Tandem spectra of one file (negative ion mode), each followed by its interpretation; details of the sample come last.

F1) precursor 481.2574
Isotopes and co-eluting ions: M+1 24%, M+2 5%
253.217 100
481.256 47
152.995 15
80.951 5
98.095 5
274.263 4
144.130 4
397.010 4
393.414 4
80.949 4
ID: Likely formula C22H43O9P ([M-H]-, ion C22H42O9P-). Likely class: Glycerophospholipids. It comes off at 76 s. Energy setting: 35.

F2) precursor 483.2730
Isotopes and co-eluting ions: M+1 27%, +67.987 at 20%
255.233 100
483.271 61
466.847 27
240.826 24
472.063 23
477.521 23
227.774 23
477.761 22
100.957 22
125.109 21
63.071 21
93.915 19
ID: Tentative composition C22H44O9P-. Much of the strong signal is not assigned to this ion. It comes off at 77 s. Energy setting: 35.

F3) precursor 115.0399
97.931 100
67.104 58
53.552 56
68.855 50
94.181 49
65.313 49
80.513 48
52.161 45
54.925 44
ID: Tentative composition C5H7O3-. This scan alone may not settle the call. Much of the strong signal is not assigned to this ion. The spectrum may be mixed. It comes off at 97 s. Energy setting: 35.

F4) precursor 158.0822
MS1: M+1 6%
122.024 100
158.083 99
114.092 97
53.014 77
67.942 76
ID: Precursor loses CO2 to 114.092. Tentative composition C7H12NO3-. This ion alone may not settle the call. Much of the strong signal is not assigned to this ion. It comes off at 175 s. Energy setting: 35.

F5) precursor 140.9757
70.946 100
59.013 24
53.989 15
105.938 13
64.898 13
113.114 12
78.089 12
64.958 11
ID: Precursor loses H2O + NH3 to 105.938. No confident formula. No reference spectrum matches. It comes off at 184 s. Energy setting: 35.

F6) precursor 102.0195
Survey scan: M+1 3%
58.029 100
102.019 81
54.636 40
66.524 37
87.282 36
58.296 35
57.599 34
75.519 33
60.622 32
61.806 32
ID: Precursor loses CO2 to 58.029. Composition C3H4NO3-; not identified further. This scan alone may not settle the call. Much of the strong signal is not assigned to this ion. It comes off at 185 s. Energy setting: 35.

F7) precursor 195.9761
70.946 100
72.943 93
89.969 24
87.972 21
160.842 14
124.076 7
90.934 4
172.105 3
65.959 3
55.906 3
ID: Likely inorganic or metal-containing ion. It comes off at 186 s. Energy setting: 35.

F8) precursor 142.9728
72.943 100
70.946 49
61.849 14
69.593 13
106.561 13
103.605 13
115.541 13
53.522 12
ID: Likely inorganic or metal-containing ion. It comes off at 189 s. Energy setting: 35.

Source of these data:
Sample origin: Vibrio cholerae
Instrument: Thermo Fusion Orbitrap
Study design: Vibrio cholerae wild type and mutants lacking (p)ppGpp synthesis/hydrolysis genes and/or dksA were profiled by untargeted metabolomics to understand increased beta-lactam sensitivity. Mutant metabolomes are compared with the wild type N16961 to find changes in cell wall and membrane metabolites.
Method: hilic neg
Material: bacterial cells
Strain: N16961 background
Run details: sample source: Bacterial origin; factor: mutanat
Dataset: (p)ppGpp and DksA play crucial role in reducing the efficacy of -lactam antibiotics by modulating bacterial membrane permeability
